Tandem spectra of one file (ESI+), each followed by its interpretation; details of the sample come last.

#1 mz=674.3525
438.191 5 C25H28NO6+
276.094 5 C8H14N5O6+
244.130 59
233.129 14 C13H17N2O2+
227.103 6 C10H15N2O4+
171.114 6
147.077 31 C5H11N2O3+
143.118 21 C7H15N2O+
130.050 20 C5H8NO3+
115.087 6 C5H11N2O+
72.081 23 C4H10N+
70.066 100 C4H8N+
Call: [M+H]+ of C32H47N7O9; a weak lead is CC(N)C(=O)NC(C(=O)N1CCCC1C(=O)NC(Cc1ccc(O)cc1)C(=O)N1CCCC1C(=O)NC(CCC(N)=O)C(=O)O)C(C)C or something close to it. Likely class: Carboxylic acids and derivatives. Retention time: 4.2 min.
Candidates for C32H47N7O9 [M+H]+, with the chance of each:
- CC(N)C(=O)NC(C(=O)N1CCCC1C(=O)NC(Cc1ccc(O)cc1)C(=O)N1CCCC1C(=O)NC(CCC(N)=O)C(=O)O)C(C)C (0.37)
- other (0.63)

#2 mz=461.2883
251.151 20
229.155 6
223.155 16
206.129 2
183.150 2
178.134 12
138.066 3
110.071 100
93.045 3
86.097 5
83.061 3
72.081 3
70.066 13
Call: Fragments with one fitting formula: 110.071 C5H8N3+, 70.066 C4H8N+. Possible markers: 110.071 (histidine immonium). Retention time: 4.8 min.

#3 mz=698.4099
677.831 8
362.666 6
320.800 6
312.194 8 C16H22N7+
268.165 6 C13H22N3O3+
217.119 26 C9H17N2O4+
211.145 8 C11H19N2O2+
183.150 31 C10H19N2O+
143.118 13 C7H15N2O+
134.173 6
124.937 5
123.043 6 C7H7O2+
111.127 5
94.018 5
86.097 9 C5H12N+
72.081 17 C4H10N+
70.066 100 C4H8N+
Call: C32H56N7O10+; most likely C32H55N7O10 as [M+H]+. No structure assigned. Retention time: 4.5 min.

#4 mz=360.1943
314.996 7
229.154 32 C11H21N2O3+
217.135 15 C13H17N2O+
181.098 6 C9H13N2O2+
120.081 8 C8H10N+
116.071 10 C5H10NO2+
104.053 23 C4H10NS+
98.034 5 C3H4N3O+
86.097 13 C5H12N+
77.080 5
72.081 8 C4H10N+
70.066 100 C4H8N+
56.050 19 C3H6N+
55.055 5 C4H7+
54.992 4
Call: C16H30N3O4S+; most likely C16H29N3O4S as [M+H]+. No structure assigned. Retention time: 4.5 min.
Candidates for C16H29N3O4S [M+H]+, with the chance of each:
- Met-Pro-Leu, CSCCC(N)C(=O)N1CCCC1C(=O)NC(CC(C)C)C(=O)O (0.20)
- Met-Pro-Ile, CCC(C)C(NC(=O)C1CCCN1C(=O)C(N)CCSC)C(=O)O (0.17)
- other (0.63)

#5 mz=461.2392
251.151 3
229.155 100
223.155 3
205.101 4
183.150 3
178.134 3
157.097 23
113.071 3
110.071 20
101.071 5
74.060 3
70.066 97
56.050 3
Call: Fragments with one fitting formula: 157.097 C7H13N2O2+, 110.071 C5H8N3+, 101.071 C4H9N2O+, 70.066 C4H8N+. Possible markers: 110.071 (histidine immonium), 70.066 (proline immonium). Candidate ion formulas, none certain: C23H33N4O6+ (98% of fragment height). Retention time: 4.7 min.

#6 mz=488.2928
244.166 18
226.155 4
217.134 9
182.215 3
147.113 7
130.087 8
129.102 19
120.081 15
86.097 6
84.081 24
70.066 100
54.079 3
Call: Fragments with one fitting formula: 147.113 C6H15N2O2+, 130.087 C6H12NO2+, 129.102 C6H13N2O+, 120.081 C8H10N+, 86.097 C5H12N+, 84.081 C5H10N+, 70.066 C4H8N+. Possible markers: 84.081 (lysine or pipecolate immonium), 70.066 (proline immonium). Retention time: 4.6 min.

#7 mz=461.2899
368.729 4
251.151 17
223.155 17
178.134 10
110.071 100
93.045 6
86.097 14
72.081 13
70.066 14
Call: Fragments with one fitting formula: 110.071 C5H8N3+, 93.045 C5H5N2+, 86.097 C5H12N+, 72.081 C4H10N+, 70.066 C4H8N+. Possible markers: 110.071 (histidine immonium). Retention time: 4.6 min.

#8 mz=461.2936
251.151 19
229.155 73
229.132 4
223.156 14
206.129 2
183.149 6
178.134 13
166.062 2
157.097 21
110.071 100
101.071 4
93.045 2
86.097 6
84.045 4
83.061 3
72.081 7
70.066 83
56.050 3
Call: Fragments with one fitting formula: 157.097 C7H13N2O2+, 110.071 C5H8N3+, 86.097 C5H12N+, 72.081 C4H10N+, 70.066 C4H8N+. Possible markers: 110.071 (histidine immonium), 70.066 (proline immonium). Retention time: 4.7 min.

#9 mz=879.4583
454.227 4
435.016 5
278.345 4
187.108 14 C8H15N2O3+
183.149 16 C10H19N2O+
159.077 4 C6H11N2O3+
155.082 10 C7H11N2O2+
142.881 4
127.087 24 C6H11N2O+
122.915 3
91.892 4
89.983 4 CNO4+
86.060 4 C4H8NO+
70.066 100 C4H8N+
Call: Best ion formula, uncertain: C39H63N10O13+. Retention time: 4.5 min.

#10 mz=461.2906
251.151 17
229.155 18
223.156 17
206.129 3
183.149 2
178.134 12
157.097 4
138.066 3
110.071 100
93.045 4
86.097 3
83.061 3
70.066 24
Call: Fragments with one fitting formula: 110.071 C5H8N3+, 70.066 C4H8N+. Possible markers: 110.071 (histidine immonium), 70.066 (proline immonium). Retention time: 4.8 min.

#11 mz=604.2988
326.172 3
261.123 6 C14H17N2O3+
233.129 12 C13H17N2O2+
227.103 12 C10H15N2O4+
209.092 3
197.129 7 C10H17N2O2+
169.134 26 C9H17N2O+
136.076 39 C8H10NO+
119.049 3
116.071 21 C5H10NO2+
98.060 3
91.055 6 C7H7+
72.081 31 C4H10N+
70.066 100 C4H8N+
55.055 5 C4H7+
Call: [M+H]+ of C29H41N5O9; a weak lead is beta-casochemotide-1, CC(C)C(NC(=O)C1CCCN1C(=O)C(N)Cc1ccc(O)cc1)C(=O)NC(CCC(=O)O)C(=O)N1CCCC1C(=O)O or something close to it. Likely class: Polypeptides. Retention time: 4.5 min.
Candidates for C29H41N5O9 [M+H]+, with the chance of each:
- beta-casochemotide-1, CC(C)C(NC(=O)C1CCCN1C(=O)C(N)Cc1ccc(O)cc1)C(=O)NC(CCC(=O)O)C(=O)N1CCCC1C(=O)O (0.49)
- other (0.51)

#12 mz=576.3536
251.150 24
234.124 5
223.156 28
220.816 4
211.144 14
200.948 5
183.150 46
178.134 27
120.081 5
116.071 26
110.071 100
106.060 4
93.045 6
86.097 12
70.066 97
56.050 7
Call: Fragments with one fitting formula: 116.071 C5H10NO2+, 110.071 C5H8N3+, 93.045 C5H5N2+, 86.097 C5H12N+, 70.066 C4H8N+. Possible markers: 110.071 (histidine immonium), 70.066 (proline immonium). Retention time: 4.6 min.

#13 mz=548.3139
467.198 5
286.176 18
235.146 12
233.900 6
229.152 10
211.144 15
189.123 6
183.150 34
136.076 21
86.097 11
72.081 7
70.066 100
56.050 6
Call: Fragments with one fitting formula: 136.076 C8H10NO+, 86.097 C5H12N+, 72.081 C4H10N+, 70.066 C4H8N+, 56.050 C3H6N+. Possible markers: 136.076 (tyrosine immonium), 70.066 (proline immonium). Retention time: 4.8 min.

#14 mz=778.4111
537.117 8
196.778 7
174.945 7
155.082 26 C7H11N2O2+
127.087 59 C6H11N2O+
123.044 7 C7H7O2+
86.097 7 C5H12N+
70.066 100 C4H8N+
Call: C35H56N9O11+; most likely C35H55N9O11 as [M+H]+. No structure assigned. Likely class: Polypeptides. A better scan would help confirm this. Retention time: 4.2 min.

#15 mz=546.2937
369.262 6
348.873 5
348.246 6
261.124 9 C14H17N2O3+
233.129 32 C13H17N2O2+
230.250 5
211.229 6
177.030 5 C8H5N2O3+
143.118 14 C7H15N2O+
136.076 10 C8H10NO+
116.071 22 C5H10NO2+
86.097 8 C5H12N+
72.081 22 C4H10N+
70.066 100 C4H8N+
70.013 5
Call: [M+H]+ of C27H39N5O7; a weak lead is CC(N)C(=O)NC(C(=O)N1CCCC1C(=O)NC(Cc1ccc(O)cc1)C(=O)N1CCCC1C(=O)O)C(C)C or something close to it. Likely class: Polypeptides. Retention time: 4.6 min.
Candidates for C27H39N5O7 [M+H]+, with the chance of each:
- CC(N)C(=O)NC(C(=O)N1CCCC1C(=O)NC(Cc1ccc(O)cc1)C(=O)N1CCCC1C(=O)O)C(C)C (0.54)
- other (0.46)

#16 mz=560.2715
461.690 4
245.113 32 C10H17N2O5+
182.124 3
169.097 16 C8H13N2O2+
150.174 3
148.061 4
141.102 48 C7H13N2O+
120.081 46 C8H10N+
70.066 100 C4H8N+
Call: Likely CC(N)C(=O)N1CCCC1C(=O)NC(Cc1ccccc1)C(=O)N1CCCC1C(=O)NC(CCC(=O)O)C(=O)O or a close isomer (C27H37N5O8, [M+H]+). Likely class: Polypeptides. Retention time: 4.8 min.
Candidates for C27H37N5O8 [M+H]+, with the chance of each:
- CC(N)C(=O)N1CCCC1C(=O)NC(Cc1ccccc1)C(=O)N1CCCC1C(=O)NC(CCC(=O)O)C(=O)O (0.76)
- other (0.24)

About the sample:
Instrument: Q Exactive
Extract: C18 SPE, methanol-water (1:1)
Medium: PSB
Method: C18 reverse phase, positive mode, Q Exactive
Time: 72 h
Treatment: no food extract (control)
Run type: medium control
Title: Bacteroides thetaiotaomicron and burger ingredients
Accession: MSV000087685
